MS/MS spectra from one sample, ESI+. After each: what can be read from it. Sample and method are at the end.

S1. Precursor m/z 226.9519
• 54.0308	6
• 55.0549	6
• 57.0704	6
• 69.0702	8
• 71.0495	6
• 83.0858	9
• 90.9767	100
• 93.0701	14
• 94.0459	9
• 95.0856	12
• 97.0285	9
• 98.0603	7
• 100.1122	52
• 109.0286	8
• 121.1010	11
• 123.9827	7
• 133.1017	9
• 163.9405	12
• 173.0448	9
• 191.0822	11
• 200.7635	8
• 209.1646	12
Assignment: No confident formula. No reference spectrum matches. Retention time: 9.5 min.

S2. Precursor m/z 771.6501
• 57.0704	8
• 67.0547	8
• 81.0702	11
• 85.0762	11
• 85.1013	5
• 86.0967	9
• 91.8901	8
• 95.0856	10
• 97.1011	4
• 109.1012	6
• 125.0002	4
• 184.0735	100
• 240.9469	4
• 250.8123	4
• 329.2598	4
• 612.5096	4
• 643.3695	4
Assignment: Small ions: 109.1012 C8H13+, 95.0856 C7H11+, 86.0967 C5H12N+, 85.1013 C6H13+, 85.0762 C4H9N2+, 81.0702 C6H9+, 67.0547 C5H7+. No confident formula. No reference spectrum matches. Retention time: 7.3 min.

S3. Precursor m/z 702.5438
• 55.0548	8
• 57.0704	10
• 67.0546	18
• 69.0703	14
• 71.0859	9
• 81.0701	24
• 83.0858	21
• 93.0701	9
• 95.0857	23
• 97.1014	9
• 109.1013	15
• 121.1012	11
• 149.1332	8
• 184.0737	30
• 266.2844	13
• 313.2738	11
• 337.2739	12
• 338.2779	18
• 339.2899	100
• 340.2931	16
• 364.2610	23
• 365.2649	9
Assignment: Likely the lipid PE O-34:2 (C39H76NO7P, [M+H]+). Retention time: 6.8 min.
Assigned peaks: m/z 55.0548 C4H7+ | m/z 57.0704 C4H9+ | m/z 67.0546 C5H7+ | m/z 69.0703 C5H9+ | m/z 71.0859 C5H11+ | m/z 81.0701 C6H9+ | m/z 83.0858 C6H11+ | m/z 93.0701 C7H9+ | m/z 95.0857 C7H11+ | m/z 97.1014 C7H13+ | m/z 109.1013 C8H13+ | m/z 121.1012 C9H13+ | m/z 149.1332 C11H17+ | m/z 184.0737 C5H15NO4P+ | m/z 266.2844 C18H36N+ | m/z 313.2738 C19H37O3+ | m/z 337.2739 C21H37O3+ | m/z 339.2899 C21H39O3+ | m/z 364.2610 C18H39NO4P+

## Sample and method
Organism: Homo sapiens
Mass spectrometer: Q Exactive
Material: human milk
Repository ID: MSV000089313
